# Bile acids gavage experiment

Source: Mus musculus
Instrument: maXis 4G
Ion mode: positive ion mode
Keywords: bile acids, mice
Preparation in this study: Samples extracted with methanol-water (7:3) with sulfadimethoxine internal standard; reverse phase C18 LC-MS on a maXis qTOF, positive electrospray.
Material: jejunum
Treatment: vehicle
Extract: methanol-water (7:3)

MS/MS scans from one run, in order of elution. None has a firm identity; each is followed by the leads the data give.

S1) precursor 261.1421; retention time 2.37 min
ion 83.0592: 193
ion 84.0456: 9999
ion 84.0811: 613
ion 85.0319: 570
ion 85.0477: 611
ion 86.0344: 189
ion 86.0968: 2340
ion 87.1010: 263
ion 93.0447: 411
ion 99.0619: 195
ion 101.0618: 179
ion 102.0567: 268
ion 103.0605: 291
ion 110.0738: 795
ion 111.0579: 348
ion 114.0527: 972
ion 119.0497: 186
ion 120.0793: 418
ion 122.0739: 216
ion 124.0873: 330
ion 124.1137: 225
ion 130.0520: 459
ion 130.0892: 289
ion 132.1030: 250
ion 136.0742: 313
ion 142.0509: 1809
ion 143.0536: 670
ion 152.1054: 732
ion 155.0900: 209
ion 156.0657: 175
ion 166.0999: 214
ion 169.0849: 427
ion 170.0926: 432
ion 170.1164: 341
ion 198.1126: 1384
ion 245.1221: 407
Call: The ion is C11H21N2O5+. A better scan would help confirm this.

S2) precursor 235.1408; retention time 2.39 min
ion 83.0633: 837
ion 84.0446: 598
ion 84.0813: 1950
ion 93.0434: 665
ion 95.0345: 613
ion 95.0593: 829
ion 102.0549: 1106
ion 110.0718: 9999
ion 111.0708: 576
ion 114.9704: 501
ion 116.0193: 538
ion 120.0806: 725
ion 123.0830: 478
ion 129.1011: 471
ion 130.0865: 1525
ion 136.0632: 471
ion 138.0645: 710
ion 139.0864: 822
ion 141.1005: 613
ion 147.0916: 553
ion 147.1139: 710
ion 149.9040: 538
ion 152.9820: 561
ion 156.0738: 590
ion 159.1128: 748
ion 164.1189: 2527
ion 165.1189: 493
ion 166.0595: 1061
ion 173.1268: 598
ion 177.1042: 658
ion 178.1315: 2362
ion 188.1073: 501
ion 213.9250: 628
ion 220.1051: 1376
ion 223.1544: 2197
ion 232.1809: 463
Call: Fragments with one fitting formula: 159.1128 C7H15N2O2+, 130.0865 C6H12NO2+, 102.0549 C4H8NO2+, 84.0813 C5H10N+, 84.0446 C4H6NO+. Possible markers: 84.0813 (lysine or pipecolate immonium).

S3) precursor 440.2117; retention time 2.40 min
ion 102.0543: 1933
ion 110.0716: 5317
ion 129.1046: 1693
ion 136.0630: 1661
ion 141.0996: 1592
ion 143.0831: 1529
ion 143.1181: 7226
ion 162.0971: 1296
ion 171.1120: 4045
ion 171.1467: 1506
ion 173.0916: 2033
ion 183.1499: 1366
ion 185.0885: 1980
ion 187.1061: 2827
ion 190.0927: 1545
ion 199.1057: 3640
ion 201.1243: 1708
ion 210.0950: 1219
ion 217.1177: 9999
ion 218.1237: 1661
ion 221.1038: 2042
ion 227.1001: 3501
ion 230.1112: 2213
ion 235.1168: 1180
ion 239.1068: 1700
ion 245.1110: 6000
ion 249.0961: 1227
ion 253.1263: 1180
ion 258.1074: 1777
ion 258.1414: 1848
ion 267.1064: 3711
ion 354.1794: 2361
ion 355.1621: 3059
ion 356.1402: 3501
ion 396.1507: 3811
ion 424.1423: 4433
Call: Fragments with one fitting formula: 173.0916 C7H13N2O3+, 143.1181 C7H15N2O+, 102.0543 C4H8NO2+.

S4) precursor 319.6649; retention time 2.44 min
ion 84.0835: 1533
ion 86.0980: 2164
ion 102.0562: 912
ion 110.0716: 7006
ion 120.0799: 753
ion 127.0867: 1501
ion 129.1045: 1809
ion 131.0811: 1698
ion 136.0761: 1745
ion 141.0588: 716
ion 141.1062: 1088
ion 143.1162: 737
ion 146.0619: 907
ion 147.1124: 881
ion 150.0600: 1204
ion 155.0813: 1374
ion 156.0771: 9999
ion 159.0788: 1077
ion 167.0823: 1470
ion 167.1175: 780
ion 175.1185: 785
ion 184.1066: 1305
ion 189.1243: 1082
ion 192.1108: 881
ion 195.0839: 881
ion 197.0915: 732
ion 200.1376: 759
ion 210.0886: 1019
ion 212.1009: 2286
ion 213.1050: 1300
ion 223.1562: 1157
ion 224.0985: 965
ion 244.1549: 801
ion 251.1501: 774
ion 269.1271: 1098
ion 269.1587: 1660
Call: Unknown.

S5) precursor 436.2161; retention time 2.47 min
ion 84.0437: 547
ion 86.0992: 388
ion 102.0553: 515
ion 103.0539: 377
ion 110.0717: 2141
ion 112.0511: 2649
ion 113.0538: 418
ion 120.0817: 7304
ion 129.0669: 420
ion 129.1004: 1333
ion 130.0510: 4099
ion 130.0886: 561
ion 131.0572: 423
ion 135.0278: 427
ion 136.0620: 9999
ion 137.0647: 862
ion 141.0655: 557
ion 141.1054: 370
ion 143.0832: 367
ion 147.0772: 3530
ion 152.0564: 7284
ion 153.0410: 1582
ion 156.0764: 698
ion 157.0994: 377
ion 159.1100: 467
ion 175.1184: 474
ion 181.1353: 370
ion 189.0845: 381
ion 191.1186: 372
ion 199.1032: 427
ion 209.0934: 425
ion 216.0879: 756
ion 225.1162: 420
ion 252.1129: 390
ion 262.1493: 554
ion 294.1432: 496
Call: Ion C20H30N5O6+, likely [M+H]+ of C20H29N5O6; structure open. A better scan would help confirm this. Confidence 0.71.
Peaks:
  84.0437: C4H6NO+
  102.0553: C4H8NO2+
  110.0717: C5H8N3+
  112.0511: C4H6N3O+
  120.0817: C8H10N+
  135.0278: C4H7O5+
  136.0620: C5H6N5+
  141.0655: C6H9N2O2+
  147.0772: C5H11N2O3+
  152.0564: C5H6N5O+
  153.0410: C5H5N4O2+
  156.0764: C6H10N3O2+
  175.1184: C6H15N4O2+
  199.1032: C4H15N4O5+
  216.0879: C10H10N5O+
  262.1493: C9H20N5O4+
  294.1432: C14H20N3O4+

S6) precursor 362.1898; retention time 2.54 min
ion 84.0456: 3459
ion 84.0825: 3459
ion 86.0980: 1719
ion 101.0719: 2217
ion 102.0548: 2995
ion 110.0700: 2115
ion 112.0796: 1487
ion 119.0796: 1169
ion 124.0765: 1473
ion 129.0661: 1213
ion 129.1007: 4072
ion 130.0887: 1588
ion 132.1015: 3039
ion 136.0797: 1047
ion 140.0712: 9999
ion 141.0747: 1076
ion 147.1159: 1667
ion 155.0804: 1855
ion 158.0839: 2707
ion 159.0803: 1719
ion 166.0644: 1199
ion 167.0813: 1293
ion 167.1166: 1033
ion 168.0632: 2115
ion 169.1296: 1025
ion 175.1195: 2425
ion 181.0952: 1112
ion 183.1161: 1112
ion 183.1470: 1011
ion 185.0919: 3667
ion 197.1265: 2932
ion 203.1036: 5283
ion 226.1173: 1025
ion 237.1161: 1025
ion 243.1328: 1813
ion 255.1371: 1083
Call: Ion C15H28N3O7+, likely [M+H]+ of C15H27N3O7; structure open. Confidence 0.89.
Candidates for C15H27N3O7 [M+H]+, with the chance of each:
  Thr-Glu-Leu, CC(C)CC(NC(=O)C(CCC(=O)O)NC(=O)C(N)C(C)O)C(=O)O, p=0.16
  Thr-Glu-Ile, CCC(C)C(NC(=O)C(CCC(=O)O)NC(=O)C(N)C(C)O)C(=O)O, p=0.14
  other, p=0.70
Peaks:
  102.0548: C4H8NO2+
  124.0765: C7H10NO+
  129.0661: C5H9N2O2+
  132.1015: C6H14NO2+
  140.0712: C7H10NO2+
  147.1159: C11H15+
  158.0839: C10H10N2+•
  159.0803: C11H11O+
  166.0644: C12H8N+
  167.0813: C8H11N2O2+
  183.1161: C14H15+
  185.0919: C8H13N2O3+
  203.1036: C8H15N2O4+
  226.1173: C10H16N3O3+
  243.1328: C11H19N2O4+

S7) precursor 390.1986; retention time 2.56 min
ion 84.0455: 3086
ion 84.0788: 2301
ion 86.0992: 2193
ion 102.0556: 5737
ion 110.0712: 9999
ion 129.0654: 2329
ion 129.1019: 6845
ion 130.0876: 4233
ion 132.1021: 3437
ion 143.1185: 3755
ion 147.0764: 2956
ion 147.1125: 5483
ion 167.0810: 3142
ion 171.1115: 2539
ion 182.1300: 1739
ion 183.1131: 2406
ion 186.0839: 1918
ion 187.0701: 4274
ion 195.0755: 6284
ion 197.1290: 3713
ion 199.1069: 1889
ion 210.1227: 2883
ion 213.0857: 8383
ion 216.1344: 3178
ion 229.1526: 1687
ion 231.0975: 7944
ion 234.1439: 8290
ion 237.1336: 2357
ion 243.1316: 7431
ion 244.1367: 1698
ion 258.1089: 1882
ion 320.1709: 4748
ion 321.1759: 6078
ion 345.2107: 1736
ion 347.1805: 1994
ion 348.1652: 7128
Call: Fragments with one fitting formula: 147.1125 C6H15N2O2+, 147.0764 C5H11N2O3+, 143.1185 C7H15N2O+, 132.1021 C6H14NO2+, 129.0654 C5H9N2O2+, 102.0556 C4H8NO2+.

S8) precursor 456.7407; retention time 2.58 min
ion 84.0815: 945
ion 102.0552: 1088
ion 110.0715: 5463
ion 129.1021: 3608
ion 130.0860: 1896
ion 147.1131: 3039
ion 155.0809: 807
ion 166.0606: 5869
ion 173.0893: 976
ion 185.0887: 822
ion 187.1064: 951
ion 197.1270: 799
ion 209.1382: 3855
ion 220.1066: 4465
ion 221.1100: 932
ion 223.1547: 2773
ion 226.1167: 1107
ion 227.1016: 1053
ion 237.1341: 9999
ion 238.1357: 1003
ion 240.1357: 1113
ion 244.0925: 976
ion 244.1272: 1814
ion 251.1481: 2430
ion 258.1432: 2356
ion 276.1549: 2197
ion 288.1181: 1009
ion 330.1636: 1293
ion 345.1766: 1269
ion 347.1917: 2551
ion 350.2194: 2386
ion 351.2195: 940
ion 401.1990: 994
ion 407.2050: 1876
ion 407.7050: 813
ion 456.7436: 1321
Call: Fragments with one fitting formula: 102.0552 C4H8NO2+, 84.0815 C5H10N+.

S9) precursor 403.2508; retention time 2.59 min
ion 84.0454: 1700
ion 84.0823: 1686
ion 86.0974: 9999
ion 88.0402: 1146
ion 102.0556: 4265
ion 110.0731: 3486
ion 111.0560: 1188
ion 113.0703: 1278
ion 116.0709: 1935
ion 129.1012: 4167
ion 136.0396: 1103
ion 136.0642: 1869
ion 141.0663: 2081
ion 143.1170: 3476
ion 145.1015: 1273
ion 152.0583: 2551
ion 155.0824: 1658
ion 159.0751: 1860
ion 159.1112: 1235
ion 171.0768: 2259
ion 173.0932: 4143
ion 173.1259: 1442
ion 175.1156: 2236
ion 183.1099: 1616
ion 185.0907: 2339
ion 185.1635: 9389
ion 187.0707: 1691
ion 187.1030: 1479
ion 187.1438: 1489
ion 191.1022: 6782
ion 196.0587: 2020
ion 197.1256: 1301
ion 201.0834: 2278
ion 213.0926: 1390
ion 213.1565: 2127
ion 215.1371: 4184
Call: Ion formula probably C18H35N4O6+. A better scan would help confirm this.

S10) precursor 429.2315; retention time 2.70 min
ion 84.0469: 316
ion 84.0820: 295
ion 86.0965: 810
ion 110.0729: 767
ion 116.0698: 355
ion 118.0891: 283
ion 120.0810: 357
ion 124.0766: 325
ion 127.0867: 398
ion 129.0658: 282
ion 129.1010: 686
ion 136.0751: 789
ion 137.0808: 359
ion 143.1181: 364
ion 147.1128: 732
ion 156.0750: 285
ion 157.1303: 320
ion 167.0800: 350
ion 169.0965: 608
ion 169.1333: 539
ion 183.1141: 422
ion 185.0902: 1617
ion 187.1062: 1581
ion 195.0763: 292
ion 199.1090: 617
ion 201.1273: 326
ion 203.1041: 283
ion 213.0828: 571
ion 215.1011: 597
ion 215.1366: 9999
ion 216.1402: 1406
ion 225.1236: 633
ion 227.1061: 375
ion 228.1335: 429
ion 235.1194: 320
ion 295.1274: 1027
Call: Ion formula probably C19H33N4O7+. A better scan would help confirm this. Some main peaks are unassigned, so the spectrum may be mixed.

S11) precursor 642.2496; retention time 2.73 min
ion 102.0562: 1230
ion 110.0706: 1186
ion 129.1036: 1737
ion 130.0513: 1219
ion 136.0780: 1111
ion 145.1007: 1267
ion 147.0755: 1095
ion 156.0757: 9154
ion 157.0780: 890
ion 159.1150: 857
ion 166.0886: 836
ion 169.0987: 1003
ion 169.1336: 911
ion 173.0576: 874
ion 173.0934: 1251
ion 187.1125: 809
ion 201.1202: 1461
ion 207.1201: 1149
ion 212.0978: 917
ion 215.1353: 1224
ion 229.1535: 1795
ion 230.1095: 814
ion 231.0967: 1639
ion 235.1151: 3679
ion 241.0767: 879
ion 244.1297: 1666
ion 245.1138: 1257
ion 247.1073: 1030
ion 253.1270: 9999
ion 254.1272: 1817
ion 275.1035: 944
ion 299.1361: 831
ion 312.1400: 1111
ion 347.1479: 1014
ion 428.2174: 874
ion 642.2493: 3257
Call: Ion C29H36N7O10+, likely [M+H]+ of C29H35N7O10; structure open. Likely class: Polypeptides. A better scan would help confirm this. Confidence 0.91.
Candidates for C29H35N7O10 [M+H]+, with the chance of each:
  O=C(O)CC(NC(=O)C(Cc1ccc(O)cc1)NC(=O)C1CCC(=O)N1)C(=O)N1CCCC1C(=O)NC(Cc1cnc[nH]1)C(=O)O (in silico), p=0.20
  other, p=0.80
Peaks:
  110.0706: C5H8N3+
  145.1007: C11H13+
  147.0755: C5H11N2O3+
  169.1336: C9H17N2O+
  173.0576: C7H5N6+
  187.1125: C13H15O+
  229.1535: C11H21N2O3+
  231.0967: C9H15N2O5+
  235.1151: C6H15N6O4+
  247.1073: C13H15N2O3+
  253.1270: C10H21O7+
  642.2493: precursor

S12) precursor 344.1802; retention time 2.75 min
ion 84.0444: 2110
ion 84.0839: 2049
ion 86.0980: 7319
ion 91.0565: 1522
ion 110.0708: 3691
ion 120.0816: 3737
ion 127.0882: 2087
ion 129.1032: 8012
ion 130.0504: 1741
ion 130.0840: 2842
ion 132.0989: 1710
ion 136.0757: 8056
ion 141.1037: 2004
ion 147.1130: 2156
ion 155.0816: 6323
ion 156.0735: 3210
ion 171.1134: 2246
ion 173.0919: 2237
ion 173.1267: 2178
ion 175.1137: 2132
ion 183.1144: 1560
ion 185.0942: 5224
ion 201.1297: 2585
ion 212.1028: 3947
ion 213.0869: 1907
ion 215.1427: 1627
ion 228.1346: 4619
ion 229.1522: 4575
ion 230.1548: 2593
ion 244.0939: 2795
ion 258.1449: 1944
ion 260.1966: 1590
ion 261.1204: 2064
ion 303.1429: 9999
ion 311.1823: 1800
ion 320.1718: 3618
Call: Precursor loses C8H13NO5 to 141.1037. Fragments with one fitting formula: 173.0919 C7H13N2O3+, 155.0816 C7H11N2O2+, 136.0757 C8H10NO+, 130.0504 C5H8NO3+, 110.0708 C5H8N3+, 84.0444 C4H6NO+. Possible markers: 136.0757 (tyrosine immonium), 110.0708 (histidine immonium), 84.0444 (glutamate or glutamine fragment).

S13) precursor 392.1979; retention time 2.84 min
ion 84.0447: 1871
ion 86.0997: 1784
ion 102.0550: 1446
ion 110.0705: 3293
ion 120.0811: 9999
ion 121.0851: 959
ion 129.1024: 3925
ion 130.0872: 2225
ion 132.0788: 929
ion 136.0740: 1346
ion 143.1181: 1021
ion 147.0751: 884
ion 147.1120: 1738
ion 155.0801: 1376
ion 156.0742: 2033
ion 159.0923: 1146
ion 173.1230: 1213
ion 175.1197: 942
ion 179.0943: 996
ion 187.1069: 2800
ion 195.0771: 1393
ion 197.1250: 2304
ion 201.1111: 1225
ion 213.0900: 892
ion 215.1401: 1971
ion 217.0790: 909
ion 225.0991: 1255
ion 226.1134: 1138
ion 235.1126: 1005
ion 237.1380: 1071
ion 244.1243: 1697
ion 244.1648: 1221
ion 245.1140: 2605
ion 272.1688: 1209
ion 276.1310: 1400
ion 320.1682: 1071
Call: Fragments with one fitting formula: 147.1120 C6H15N2O2+, 143.1181 C7H15N2O+, 129.1024 C6H13N2O+, 120.0811 C8H10N+, 110.0705 C5H8N3+, 102.0550 C4H8NO2+, 84.0447 C4H6NO+. Possible markers: 120.0811 (phenylalanine immonium), 110.0705 (histidine immonium), 84.0447 (glutamate or glutamine fragment).

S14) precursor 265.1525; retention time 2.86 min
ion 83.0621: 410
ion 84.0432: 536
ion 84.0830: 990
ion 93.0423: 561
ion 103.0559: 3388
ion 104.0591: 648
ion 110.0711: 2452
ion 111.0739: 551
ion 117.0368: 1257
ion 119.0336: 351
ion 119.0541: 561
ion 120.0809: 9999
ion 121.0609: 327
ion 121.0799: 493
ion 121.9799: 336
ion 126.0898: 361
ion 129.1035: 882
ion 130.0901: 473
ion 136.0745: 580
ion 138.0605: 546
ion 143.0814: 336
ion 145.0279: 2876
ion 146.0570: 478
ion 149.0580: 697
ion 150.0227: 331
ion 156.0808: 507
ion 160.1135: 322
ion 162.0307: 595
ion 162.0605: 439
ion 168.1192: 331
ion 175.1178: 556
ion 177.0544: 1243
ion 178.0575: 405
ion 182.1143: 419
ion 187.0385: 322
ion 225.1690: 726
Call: Ion C14H21N2O3+, likely [M+H]+ of C14H20N2O3; structure open. Confidence 0.87.
Peaks:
  120.0809: C8H10N+
  145.0279: C9H5O2+
  156.0808: C11H10N+
  177.0544: C10H9O3+

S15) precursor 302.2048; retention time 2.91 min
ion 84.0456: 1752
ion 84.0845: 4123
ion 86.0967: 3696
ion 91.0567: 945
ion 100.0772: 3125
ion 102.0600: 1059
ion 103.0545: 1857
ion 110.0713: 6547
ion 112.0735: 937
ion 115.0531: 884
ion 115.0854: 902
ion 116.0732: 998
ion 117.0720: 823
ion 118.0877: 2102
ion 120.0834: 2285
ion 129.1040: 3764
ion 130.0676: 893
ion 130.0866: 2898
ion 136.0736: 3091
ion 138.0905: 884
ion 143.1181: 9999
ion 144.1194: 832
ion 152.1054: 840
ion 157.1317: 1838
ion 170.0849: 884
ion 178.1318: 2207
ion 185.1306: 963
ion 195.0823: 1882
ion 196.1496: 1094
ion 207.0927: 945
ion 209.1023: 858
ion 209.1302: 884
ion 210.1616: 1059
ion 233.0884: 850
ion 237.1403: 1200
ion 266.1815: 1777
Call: Fragments with one fitting formula: 86.0967 C5H12N+. Possible markers: 86.0967 (leucine or isoleucine immonium).

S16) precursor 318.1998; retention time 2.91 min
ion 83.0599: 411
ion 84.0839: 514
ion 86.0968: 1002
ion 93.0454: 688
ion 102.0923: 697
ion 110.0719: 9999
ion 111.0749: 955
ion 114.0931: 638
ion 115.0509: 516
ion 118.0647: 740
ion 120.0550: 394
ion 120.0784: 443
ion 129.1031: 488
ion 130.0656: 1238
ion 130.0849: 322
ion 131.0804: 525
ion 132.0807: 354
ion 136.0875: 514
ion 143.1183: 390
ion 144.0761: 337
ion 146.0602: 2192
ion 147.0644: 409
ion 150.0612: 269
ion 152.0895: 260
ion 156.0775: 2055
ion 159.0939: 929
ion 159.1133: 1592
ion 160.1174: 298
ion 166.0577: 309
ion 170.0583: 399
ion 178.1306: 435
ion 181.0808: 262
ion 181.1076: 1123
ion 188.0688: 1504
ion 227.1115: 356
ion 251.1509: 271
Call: Ion C14H28N3O5+, likely [M+H]+ of C14H27N3O5; structure open. A better scan would help confirm this. Confidence 0.89.
Peaks:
  83.0599: C4H7N2+
  86.0968: C5H12N+
  93.0454: C5H5N2+
  110.0719: C5H8N3+
  115.0509: C4H7N2O2+
  118.0647: C8H8N+
  130.0656: C9H8N+
  131.0804: C5H11N2O2+
  136.0875: C7H10N3+
  146.0602: C9H8NO+
  156.0775: C6H10N3O2+
  159.1133: C7H15N2O2+
  181.1076: C7H17O5+
